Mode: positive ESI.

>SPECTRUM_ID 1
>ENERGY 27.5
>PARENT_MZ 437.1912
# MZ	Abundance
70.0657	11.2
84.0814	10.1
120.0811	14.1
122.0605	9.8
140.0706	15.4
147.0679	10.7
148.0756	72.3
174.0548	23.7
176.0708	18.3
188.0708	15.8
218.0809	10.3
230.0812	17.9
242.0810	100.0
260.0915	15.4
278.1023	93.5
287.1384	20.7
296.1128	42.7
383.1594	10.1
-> Neutral losses: 3 H2O to 383.1594. Fragment formulas: 296.1128 C14H18NO6+, 278.1023 C14H16NO5+, 242.0810 C14H12NO3+, 148.0756 C9H10NO+. Tentative composition C21H29N2O8+. Confidence 0.53.
Structure candidates for C21H25NO8 [M+NH4]+, most likely first: CC1C=CC(=O)C(O)C(O)CC=Cc2cc(NCC(=O)O)cc(O)c2C(=O)OC1C: 14% | not listed: 86%

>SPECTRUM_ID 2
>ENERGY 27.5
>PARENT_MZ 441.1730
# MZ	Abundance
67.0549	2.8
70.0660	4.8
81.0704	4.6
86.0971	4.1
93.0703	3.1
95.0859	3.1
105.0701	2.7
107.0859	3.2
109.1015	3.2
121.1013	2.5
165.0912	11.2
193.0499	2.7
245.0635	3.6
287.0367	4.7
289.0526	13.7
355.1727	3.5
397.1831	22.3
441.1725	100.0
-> Neutral losses: CO2 to 397.1831, C3H2O3 to 355.1727. By mass alone: 107.0859 C8H11+, 86.0971 C5H12N+, 81.0704 C6H9+.

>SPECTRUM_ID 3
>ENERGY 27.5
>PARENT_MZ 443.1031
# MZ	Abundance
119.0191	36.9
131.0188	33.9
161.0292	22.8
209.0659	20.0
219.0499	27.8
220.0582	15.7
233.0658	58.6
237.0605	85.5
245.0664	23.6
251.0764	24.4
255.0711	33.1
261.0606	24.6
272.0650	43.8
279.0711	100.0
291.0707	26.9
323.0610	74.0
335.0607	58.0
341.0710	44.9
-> Unassigned.

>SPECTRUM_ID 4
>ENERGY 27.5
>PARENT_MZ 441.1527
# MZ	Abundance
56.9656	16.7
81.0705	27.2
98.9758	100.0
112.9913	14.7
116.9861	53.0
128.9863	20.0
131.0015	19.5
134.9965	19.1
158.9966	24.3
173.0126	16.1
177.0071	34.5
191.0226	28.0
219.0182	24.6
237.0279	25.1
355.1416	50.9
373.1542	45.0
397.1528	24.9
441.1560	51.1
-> Unassigned.

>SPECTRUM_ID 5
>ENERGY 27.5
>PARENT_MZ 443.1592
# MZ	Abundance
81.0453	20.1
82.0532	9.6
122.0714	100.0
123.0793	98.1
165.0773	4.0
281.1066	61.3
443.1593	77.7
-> Neutral losses: C6H10O5 to 281.1066. Fragments: 165.0773 C7H9N4O+, 122.0714 C6H8N3+, 81.0453 C4H5N2+. Tentative composition C18H27N4O7S+. Confidence 0.67.
Structure candidates for C18H26N4O7S [M+H]+, most likely first: Cc1ncc(Cn2c(C)c(CCOC3OC(CO)C(O)C(O)C3O)sc2=O)c(N)n1 (in silico): 17% | not listed: 83%

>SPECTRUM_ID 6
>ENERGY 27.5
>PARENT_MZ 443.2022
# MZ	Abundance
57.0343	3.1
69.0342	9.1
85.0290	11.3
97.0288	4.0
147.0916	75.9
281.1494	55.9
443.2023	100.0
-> Neutral losses: C6H10O5 to 281.1494. Assigned ions: 281.1494 C14H21N2O4+, 147.0916 C9H11N2+, 85.0290 C4H5O2+, 69.0342 C4H5O+. Tentative composition C20H31N2O9+. Confidence 0.53.

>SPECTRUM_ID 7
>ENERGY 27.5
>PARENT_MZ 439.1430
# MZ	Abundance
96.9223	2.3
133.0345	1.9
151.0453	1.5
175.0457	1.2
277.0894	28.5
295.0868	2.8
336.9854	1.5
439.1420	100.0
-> Tentative composition C15H28NaO13+. Confidence 0.64.

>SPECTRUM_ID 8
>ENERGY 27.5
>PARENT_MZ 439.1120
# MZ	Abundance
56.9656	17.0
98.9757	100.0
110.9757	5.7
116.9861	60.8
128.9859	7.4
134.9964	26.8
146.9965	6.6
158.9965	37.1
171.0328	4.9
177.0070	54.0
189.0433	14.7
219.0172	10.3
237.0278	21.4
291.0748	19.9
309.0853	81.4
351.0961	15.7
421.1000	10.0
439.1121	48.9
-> Probably not a sample metabolite as such: calcium adduct ion, CaC15H27O12+. Confidence 0.79.

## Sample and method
Species named by the depositors: Opuntia dillenii
Mass spectrometer: Q Exactive
Title: Reference metabolome of Opuntia dillenii, several tissues, redundant spectra removed
